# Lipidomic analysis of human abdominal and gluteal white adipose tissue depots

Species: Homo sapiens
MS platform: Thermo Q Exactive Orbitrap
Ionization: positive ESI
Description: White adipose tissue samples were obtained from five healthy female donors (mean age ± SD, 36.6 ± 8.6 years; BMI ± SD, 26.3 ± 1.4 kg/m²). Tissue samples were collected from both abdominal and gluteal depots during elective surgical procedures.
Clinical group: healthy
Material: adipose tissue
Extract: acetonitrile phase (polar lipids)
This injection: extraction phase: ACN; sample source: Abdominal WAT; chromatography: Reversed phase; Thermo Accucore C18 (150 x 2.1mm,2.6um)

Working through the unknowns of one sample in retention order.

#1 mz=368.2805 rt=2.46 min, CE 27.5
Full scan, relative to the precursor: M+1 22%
179.107 (999) (C11H15O2+) | 180.115 (840) (C11H16O2+•) | 161.097 (625) (C11H13O+) | 99.081 (576) (C6H11O+) | 151.112 (390) (C10H15O+)
164.921 (274) | 133.102 (197) (C10H13+) | 165.092 (122) (C10H13O2+) | 137.096 (116) (C9H13O+) | 101.060 (106) (C5H9O2+)
96.964 (101) | 232.908 (93) | 107.967 (62) | 69.071 (62) (C5H9+) | 264.173 (58)
116.084 (51) | 90.977 (48) | 59.050 (46) (C3H7O+)
Annotation: Ion formula probably C21H38NO4+. Estimated probability 0.78.

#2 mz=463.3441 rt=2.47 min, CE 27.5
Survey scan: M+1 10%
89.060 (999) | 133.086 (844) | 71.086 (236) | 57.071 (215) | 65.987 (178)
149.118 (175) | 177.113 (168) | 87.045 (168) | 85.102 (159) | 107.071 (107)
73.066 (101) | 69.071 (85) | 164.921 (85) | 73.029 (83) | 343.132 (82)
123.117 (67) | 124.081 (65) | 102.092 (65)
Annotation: Reads as multiply charged ion. Another ion of the same compound would help confirm this. Estimated probability 0.90.

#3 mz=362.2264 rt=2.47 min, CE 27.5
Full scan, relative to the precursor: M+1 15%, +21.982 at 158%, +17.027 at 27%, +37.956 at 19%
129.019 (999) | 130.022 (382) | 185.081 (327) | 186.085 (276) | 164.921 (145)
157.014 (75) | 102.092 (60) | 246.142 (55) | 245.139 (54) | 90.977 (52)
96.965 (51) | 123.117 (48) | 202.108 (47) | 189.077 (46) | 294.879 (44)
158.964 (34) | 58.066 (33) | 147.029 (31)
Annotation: [M+H]+ of C18H32O7, probably Tributyl citrate, CCCCOC(=O)CC(O)(CC(=O)OCCCC)C(=O)OCCCC. What was isolated is the M+1 isotope of that ion. Estimated probability 0.77.

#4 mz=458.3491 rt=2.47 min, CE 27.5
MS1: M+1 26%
133.086 (999) | 89.060 (955) | 121.065 (763) (C8H9O+) | 165.092 (757) (C10H13O2+) | 71.086 (676) (C5H11+)
315.181 (433) (C16H27O6+) | 85.102 (428) (C6H13+) | 57.071 (327) (C4H9+) | 291.232 (327) | 247.207 (306) (C17H27O+)
209.118 (287) (C12H17O3+) | 149.118 (197) (C7H17O3+) | 177.113 (131) | 147.081 (118) (C10H11O+) | 107.071 (98) (C4H11O3+)
163.112 (87) (C11H15O+) | 96.965 (66) | 87.045 (63) (C4H7O2+)
Annotation: [M+NH4]+ of C25H44O6; a weak lead is CCCCCCCCCc1ccc(OCCOCCOCCOCCOCCO)cc1 or something close to it. Estimated probability 0.51.
Possible structures for C25H44O6 [M+NH4]+ (probability): CCCCCCC(C)(C)c1ccc(OCCOCCOCCOCCOCCO)cc1 0.28; CCCCCCCCCc1ccc(OCCOCCOCCOCCOCCO)cc1 0.14; other 0.58

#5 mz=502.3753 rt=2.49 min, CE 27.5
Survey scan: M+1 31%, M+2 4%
89.060 (999) | 133.086 (911) | 71.086 (550) (C5H11+) | 165.091 (539) (C10H13O2+) | 121.065 (490) (C8H9O+)
291.232 (412) | 85.102 (355) (C6H13+) | 247.206 (312) (C17H27O+) | 57.071 (205) (C4H9+) | 209.118 (177) (C12H17O3+)
177.113 (176) | 149.118 (171) (C7H17O3+) | 359.207 (169) (C18H31O7+) | 361.275 (136) | 62.061 (129)
147.081 (110) (C10H11O+) | 87.045 (106) (C4H7O2+) | 107.071 (84) (C4H11O3+)
Annotation: [M+NH4]+ of C27H48O7; a weak lead is CCCCCCCCCc1ccc(OCCOCCOCCOCCOCCOCCO)cc1 or something close to it. Class: Benzene and substituted derivatives. Estimated probability 0.51.
Possible structures for C27H48O7 [M+NH4]+ (probability): CCCCCCC(C)(C)c1ccc(OCCOCCOCCOCCOCCOCCO)cc1 0.21; CCCCCCCCCc1ccc(OCCOCCOCCOCCOCCOCCO)cc1 0.14; other 0.65

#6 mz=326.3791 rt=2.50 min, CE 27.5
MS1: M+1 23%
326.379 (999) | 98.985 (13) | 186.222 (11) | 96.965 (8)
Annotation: Ion formula probably C22H48N+.

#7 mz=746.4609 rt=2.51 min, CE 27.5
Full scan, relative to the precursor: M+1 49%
159.077 (999) (C6H11N2O3+) | 451.245 (829) (C23H35N2O7+) | 259.170 (683) (C17H23O2+) | 275.165 (555) (C17H23O3+) | 219.102 (431) (C13H15O3+)
307.129 (422) (C15H19N2O5+) | 433.235 (360) (C23H33N2O6+) | 469.256 (290) (C23H37N2O8+) | 221.118 (257) (C13H17O3+) | 141.066 (232) (C6H9N2O2+)
435.250 (231) (C23H35N2O6+) | 363.192 (218) (C19H27N2O5+) | 247.170 (181) (C16H23O2+) | 89.060 (180) | 617.309 (131) (C32H45N2O10+)
57.071 (130) (C4H9+) | 133.086 (124) | 85.029 (108) (C4H5O2+)
Annotation: Ion formula probably C40H64N3O10+. Estimated probability 0.50.

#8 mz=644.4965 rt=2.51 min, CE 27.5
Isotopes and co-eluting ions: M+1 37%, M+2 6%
89.060 (999) (C4H9O2+) | 133.086 (820) (C6H13O3+) | 177.113 (204) (C8H17O4+) | 149.118 (193) (C7H17O3+) | 87.045 (103) (C4H7O2+)
107.071 (90) (C4H11O3+) | 87.081 (69) (C5H11O+) | 69.071 (44) (C5H9+) | 121.123 (43) | 96.963 (37)
131.071 (29) | 130.087 (22) | 459.281 (21) | 73.066 (20)
Annotation: [M+NH4]+ of C32H66O11; a weak lead is CCCCCCCCCCCCOCCOCCOCCOCCOCCOCCOCCOCCOCCOCCO or something close to it. Estimated probability 0.54.
Possible structures for C32H66O11 [M+NH4]+ (probability): CCCCCCCCCCCCOCCOCCOCCOCCOCCOCCOCCOCCOCCOCCO 0.54; other 0.46

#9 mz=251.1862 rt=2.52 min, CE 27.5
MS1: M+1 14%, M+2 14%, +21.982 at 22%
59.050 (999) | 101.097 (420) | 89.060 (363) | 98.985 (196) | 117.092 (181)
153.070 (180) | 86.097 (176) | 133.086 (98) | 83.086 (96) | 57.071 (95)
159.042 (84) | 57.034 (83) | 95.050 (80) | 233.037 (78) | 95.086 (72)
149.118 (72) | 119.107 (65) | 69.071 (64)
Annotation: By mass alone: 149.118 C7H17O3+, 133.086 C6H13O3+, 119.107 C6H15O2+, 117.092 C6H13O2+, 101.097 C6H13O+, 89.060 C4H9O2+, 86.097 C5H12N+. Commonly read as 89.060 (polyethylene glycol unit), 86.097 (leucine or isoleucine immonium), though other structures fit.

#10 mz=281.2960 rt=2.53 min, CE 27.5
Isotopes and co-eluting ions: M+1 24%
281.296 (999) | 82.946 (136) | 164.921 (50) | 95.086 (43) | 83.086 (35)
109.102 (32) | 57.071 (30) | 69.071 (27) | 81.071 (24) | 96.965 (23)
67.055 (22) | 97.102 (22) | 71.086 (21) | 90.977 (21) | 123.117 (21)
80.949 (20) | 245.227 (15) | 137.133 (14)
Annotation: By mass alone: 137.133 C10H17+, 123.117 C9H15+, 109.102 C8H13+, 97.102 C7H13+, 83.086 C6H11+.

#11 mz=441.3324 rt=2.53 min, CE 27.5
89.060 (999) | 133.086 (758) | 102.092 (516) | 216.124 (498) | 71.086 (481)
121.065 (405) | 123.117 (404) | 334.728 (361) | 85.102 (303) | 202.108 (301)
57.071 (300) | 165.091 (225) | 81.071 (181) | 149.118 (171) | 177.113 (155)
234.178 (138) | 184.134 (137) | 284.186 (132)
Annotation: By mass alone: 165.091 C10H13O2+, 149.118 C7H17O3+, 133.086 C6H13O3+, 123.117 C9H15+, 121.065 C8H9O+, 102.092 C5H12NO+, 89.060 C4H9O2+, 85.102 C6H13+. Commonly read as 133.086 (polyethylene glycol unit), 89.060 (polyethylene glycol unit), though other structures fit. Formula candidates: C24H45N2O5+ 0.22. The spectrum may be mixed.

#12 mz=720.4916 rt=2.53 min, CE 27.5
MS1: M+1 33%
87.045 (999) (C4H7O2+ (piece *CCOC(C)=O)) | 71.086 (105) (C5H11+ (piece *CCCCC)) | 291.232 (74) (C19H31O2+ (piece *CCOCCOc1ccc(CCCCCCCCC)cc1)) | 247.206 (70) (C17H27O+ (piece *CCOc1ccc(CCCCCCCCC)cc1)) | 85.102 (66) (C6H13+ (piece *CCCCCC))
96.963 (53) | 131.071 (48) (C6H11O3+ (piece *CCOCCOC(C)=O)) | 57.071 (44) (C4H9+ (piece *CCCC)) | 147.081 (41) (C10H11O+) | 89.060 (35)
133.086 (32) | 165.091 (27) | 485.727 (23)
Annotation: [M+NH4]+ of C37H66O12, probably CCCCCCCCCc1ccc(OCCOCCOCCOCCOCCOCCOCCOCCOCCOCCOC(C)=O)cc1. Estimated probability 0.73.
Possible structures for C37H66O12 [M+NH4]+ (probability): CCCCCCCCCc1ccc(OCCOCCOCCOCCOCCOCCOCCOCCOCCOCCOC(C)=O)cc1 0.73; other 0.27

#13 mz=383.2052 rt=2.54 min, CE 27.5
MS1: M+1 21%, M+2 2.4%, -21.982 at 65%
383.205 (999) (C18H32NaO7+ (precursor)) | 327.142 (178) (C14H24NaO7+ (C4H8 lost)) | 267.121 (63) (C12H20NaO5+) | 281.137 (44) (C13H22NaO5+) | 164.921 (16)
207.063 (10) (C9H12NaO4+) | 253.069 (8) (C10H14NaO6+) | 225.074 (7) | 271.080 (6)
Annotation: [M+Na]+ of C18H32O7, probably Tributyl citrate, CCCCOC(=O)CC(O)(CC(=O)OCCCC)C(=O)OCCCC. Estimated probability 0.88.
Possible structures for C18H32O7 [M+Na]+ (probability): Tributyl citrate, CCCCOC(=O)CC(O)(CC(=O)OCCCC)C(=O)OCCCC 0.88; tris(2-methylpropyl) 2-hydroxypropane-1,2,3-tricarboxylate, CC(C)COC(=O)CC(O)(CC(=O)OCC(C)C)C(=O)OCC(C)C 0.06; other 0.06

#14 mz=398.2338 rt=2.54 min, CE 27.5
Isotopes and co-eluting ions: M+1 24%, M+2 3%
149.024 (999) (C8H5O3+) | 209.081 (257) (C11H13O4+) | 191.071 (193) (C11H11O3+) | 398.234 (162) (C24H32NO4+ (precursor)) | 296.129 (107) (C18H18NO3+)
85.102 (53) (C6H13+) | 167.034 (48) (C8H7O4+)
Annotation: Tentatively Diethylamino hydroxybenzoyl hexyl benzoate, CCCCCCOC(=O)c1ccccc1C(=O)c1ccc(N(CC)CC)cc1O (C24H31NO4, [M+H]+). Class: Benzene and substituted derivatives. Estimated probability 0.62.
Possible structures for C24H31NO4 [M+H]+ (probability): Diethylamino hydroxybenzoyl hexyl benzoate, CCCCCCOC(=O)c1ccccc1C(=O)c1ccc(N(CC)CC)cc1O 0.62; hexyl 2-[3-(diethylamino)-2-hydroxybenzoyl]benzoate, CCCCCCOC(=O)c1ccccc1C(=O)c1cccc(N(CC)CC)c1O 0.04; other 0.34

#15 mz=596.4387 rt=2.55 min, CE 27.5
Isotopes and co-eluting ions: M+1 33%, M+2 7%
135.117 (999) (C10H15+) | 89.060 (585) (C4H9O2+) | 133.086 (565) (C6H13O3+) | 191.180 (267) (C14H23+) | 121.102 (209) (C9H13+)
107.086 (191) (C8H11+) | 177.113 (130) (C8H17O4+) | 149.118 (117) (C7H17O3+) | 195.123 (114) (C8H19O5+) | 239.149 (108) (C10H23O6+)
149.133 (107) (C11H17+) | 95.086 (102) (C7H11+) | 83.086 (94) (C6H11+) | 69.071 (92) (C5H9+) | 283.176 (83) (C12H27O7+)
151.097 (70) (C6H15O4+) | 96.963 (65) | 93.071 (65) (C7H9+)
Annotation: Ion formula probably C30H62NO10+. Estimated probability 0.52.
